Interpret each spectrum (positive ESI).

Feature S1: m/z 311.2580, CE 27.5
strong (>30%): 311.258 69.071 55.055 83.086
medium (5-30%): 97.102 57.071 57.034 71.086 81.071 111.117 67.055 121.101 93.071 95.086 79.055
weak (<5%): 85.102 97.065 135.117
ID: A weak lead: MG 16:1, C19H36O4, [M+H-H2O]+.
Peak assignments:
- 55.055 = C4H7+
- 57.034 = C3H5O+
- 57.071 = C4H9+
- 67.055 = C5H7+
- 69.071 = C5H9+
- 71.086 = C5H11+
- 79.055 = C6H7+
- 81.071 = C6H9+
- 83.086 = C6H11+
- 85.102 = C6H13+
- 93.071 = C7H9+
- 95.086 = C7H11+
- 97.065 = C6H9O+
- 97.102 = C7H13+
- 111.117 = C8H15+
- 121.101 = C9H13+
- 135.117 = C10H15+
- 311.258 = C19H35O3+ (precursor)

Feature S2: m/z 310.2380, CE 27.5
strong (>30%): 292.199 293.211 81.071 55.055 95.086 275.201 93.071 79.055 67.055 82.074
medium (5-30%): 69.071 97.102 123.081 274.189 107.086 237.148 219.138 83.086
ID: Ion formula probably C18H32NO3+.
Peak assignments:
- 55.055 = C4H7+
- 67.055 = C5H7+
- 69.071 = C5H9+
- 79.055 = C6H7+
- 81.071 = C6H9+
- 83.086 = C6H11+
- 93.071 = C7H9+
- 95.086 = C7H11+
- 97.102 = C7H13+
- 107.086 = C8H11+
- 123.081 = C8H11O+
- 237.148 = C14H21O3+ (loss of C4H11N)
- 275.201 = C18H27O2+ (loss of H2O + NH3)
- 293.211 = C18H29O3+ (loss of NH3)

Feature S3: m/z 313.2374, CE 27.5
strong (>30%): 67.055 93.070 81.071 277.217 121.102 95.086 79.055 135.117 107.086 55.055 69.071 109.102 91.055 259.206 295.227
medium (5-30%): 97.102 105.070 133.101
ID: A weak lead: FA 18:1;O3, C18H34O5, [M+H-H2O]+.
Peak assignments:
- 55.055 = C4H7+
- 67.055 = C5H7+
- 69.071 = C5H9+
- 79.055 = C6H7+
- 81.071 = C6H9+
- 91.055 = C7H7+
- 93.070 = C7H9+
- 95.086 = C7H11+
- 97.102 = C7H13+
- 105.070 = C8H9+
- 107.086 = C8H11+
- 109.102 = C8H13+
- 121.102 = C9H13+
- 133.101 = C10H13+
- 135.117 = C10H15+
- 259.206 = C18H27O+ (loss of 3 H2O)
- 277.217 = C18H29O2+ (loss of 2 H2O)
- 295.227 = C18H31O3+ (loss of H2O)

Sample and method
Study organism: Begonia cucullata
Instrument: Q Exactive
Dataset: Reference metabolome of Begonia cucullata, several tissues, redundant spectra removed
